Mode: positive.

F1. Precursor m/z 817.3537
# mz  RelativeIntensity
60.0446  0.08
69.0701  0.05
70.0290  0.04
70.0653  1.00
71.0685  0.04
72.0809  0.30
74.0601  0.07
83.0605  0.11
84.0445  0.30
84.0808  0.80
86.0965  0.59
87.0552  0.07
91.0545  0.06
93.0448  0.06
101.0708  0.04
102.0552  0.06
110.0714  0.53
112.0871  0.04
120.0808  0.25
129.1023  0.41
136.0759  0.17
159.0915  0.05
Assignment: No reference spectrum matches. No confident formula. Low-mass fragments fit 136.0759 C8H10NO+, 129.1023 C6H13N2O+, 120.0808 C8H10N+, 110.0714 C5H8N3+, 102.0552 C4H8NO2+, 93.0448 C5H5N2+, 91.0545 C7H7+, 87.0552 C3H7N2O+, 86.0965 C5H12N+, 84.0808 C5H10N+, 84.0445 C4H6NO+, 83.0605 C4H7N2+, 74.0601 C3H8NO+, 72.0809 C4H10N+, 70.0653 C4H8N+, 69.0701 C5H9+, 60.0446 C2H6NO+. Often a marker: 136.0759 (tyrosine immonium), 120.0808 (phenylalanine immonium), 110.0714 (histidine immonium); isomers are possible. Eluted at 6.2 min.

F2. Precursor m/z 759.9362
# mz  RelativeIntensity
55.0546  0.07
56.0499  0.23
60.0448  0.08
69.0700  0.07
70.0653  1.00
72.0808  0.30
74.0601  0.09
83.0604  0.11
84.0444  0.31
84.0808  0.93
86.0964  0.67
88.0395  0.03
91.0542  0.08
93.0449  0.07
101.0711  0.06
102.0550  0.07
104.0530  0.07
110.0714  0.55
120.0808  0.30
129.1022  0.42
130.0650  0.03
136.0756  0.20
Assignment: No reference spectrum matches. No confident formula. Low-mass fragments fit 136.0756 C8H10NO+, 129.1022 C6H13N2O+, 120.0808 C8H10N+, 110.0714 C5H8N3+, 102.0550 C4H8NO2+, 101.0711 C4H9N2O+, 93.0449 C5H5N2+, 91.0542 C7H7+, 86.0964 C5H12N+, 84.0808 C5H10N+, 84.0444 C4H6NO+, 83.0604 C4H7N2+, 74.0601 C3H8NO+, 72.0808 C4H10N+, 70.0653 C4H8N+, 69.0700 C5H9+, 60.0448 C2H6NO+, 56.0499 C3H6N+, 55.0546 C4H7+. Often a marker: 136.0756 (tyrosine immonium), 120.0808 (phenylalanine immonium), 110.0714 (histidine immonium); isomers are possible. Eluted at 6.2 min.

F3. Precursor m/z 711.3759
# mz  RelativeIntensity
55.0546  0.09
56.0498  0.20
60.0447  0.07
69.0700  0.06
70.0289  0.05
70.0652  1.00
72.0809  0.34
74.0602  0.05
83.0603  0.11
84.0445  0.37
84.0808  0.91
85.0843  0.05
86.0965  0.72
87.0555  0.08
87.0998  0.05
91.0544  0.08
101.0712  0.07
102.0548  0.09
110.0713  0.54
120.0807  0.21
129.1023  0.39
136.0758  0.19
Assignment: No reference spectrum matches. No confident formula. Low-mass fragments fit 136.0758 C8H10NO+, 129.1023 C6H13N2O+, 120.0807 C8H10N+, 110.0713 C5H8N3+, 102.0548 C4H8NO2+, 101.0712 C4H9N2O+, 91.0544 C7H7+, 87.0555 C3H7N2O+, 86.0965 C5H12N+, 84.0808 C5H10N+, 84.0445 C4H6NO+, 83.0603 C4H7N2+, 74.0602 C3H8NO+, 72.0809 C4H10N+, 70.0652 C4H8N+, 70.0289 C3H4NO+, 69.0700 C5H9+, 60.0447 C2H6NO+, 56.0498 C3H6N+, 55.0546 C4H7+. Often a marker: 136.0758 (tyrosine immonium), 120.0807 (phenylalanine immonium), 110.0713 (histidine immonium); isomers are possible. Eluted at 6.1 min.

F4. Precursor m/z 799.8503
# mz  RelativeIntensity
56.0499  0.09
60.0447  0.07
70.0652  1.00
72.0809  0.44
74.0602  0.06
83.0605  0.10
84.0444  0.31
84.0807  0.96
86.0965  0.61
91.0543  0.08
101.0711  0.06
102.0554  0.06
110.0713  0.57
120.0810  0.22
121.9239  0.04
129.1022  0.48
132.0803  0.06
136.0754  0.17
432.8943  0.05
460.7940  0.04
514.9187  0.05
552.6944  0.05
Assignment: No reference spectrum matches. No confident formula. Low-mass fragments fit 136.0754 C8H10NO+, 132.0803 C9H10N+, 129.1022 C6H13N2O+, 120.0810 C8H10N+, 110.0713 C5H8N3+, 102.0554 C4H8NO2+, 101.0711 C4H9N2O+, 91.0543 C7H7+, 86.0965 C5H12N+, 84.0807 C5H10N+, 84.0444 C4H6NO+, 83.0605 C4H7N2+, 74.0602 C3H8NO+, 72.0809 C4H10N+, 70.0652 C4H8N+, 60.0447 C2H6NO+, 56.0499 C3H6N+. Often a marker: 136.0754 (tyrosine immonium), 120.0810 (phenylalanine immonium), 110.0713 (histidine immonium); isomers are possible. Eluted at 6.3 min.

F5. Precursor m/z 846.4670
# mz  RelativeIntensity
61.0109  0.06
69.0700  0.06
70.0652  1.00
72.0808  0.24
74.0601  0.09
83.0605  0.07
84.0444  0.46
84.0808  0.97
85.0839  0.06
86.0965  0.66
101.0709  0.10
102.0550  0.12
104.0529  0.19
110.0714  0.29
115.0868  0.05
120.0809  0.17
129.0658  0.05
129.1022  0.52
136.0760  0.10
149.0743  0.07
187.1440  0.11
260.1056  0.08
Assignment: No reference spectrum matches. No confident formula. Low-mass fragments fit 136.0760 C8H10NO+, 129.1022 C6H13N2O+, 129.0658 C5H9N2O2+, 120.0809 C8H10N+, 110.0714 C5H8N3+, 102.0550 C4H8NO2+, 101.0709 C4H9N2O+, 86.0965 C5H12N+, 84.0808 C5H10N+, 84.0444 C4H6NO+, 83.0605 C4H7N2+, 74.0601 C3H8NO+, 72.0808 C4H10N+, 70.0652 C4H8N+, 69.0700 C5H9+. Often a marker: 120.0809 (phenylalanine immonium), 110.0714 (histidine immonium), 86.0965 (leucine or isoleucine immonium); isomers are possible. Eluted at 6.3 min.

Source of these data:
Organism or sample type: Mus musculus
Acquired on: Q Exactive
Health: Chagas disease
Time: 89 days post infection
Treatment: Trypanosoma cruzi infection
Method: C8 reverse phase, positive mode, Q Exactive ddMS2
Setting: ileum
Distance from anus: 15 cm
Material: small intestine tissue
Project: Mice GIMap Small-Intestine Positive
Repository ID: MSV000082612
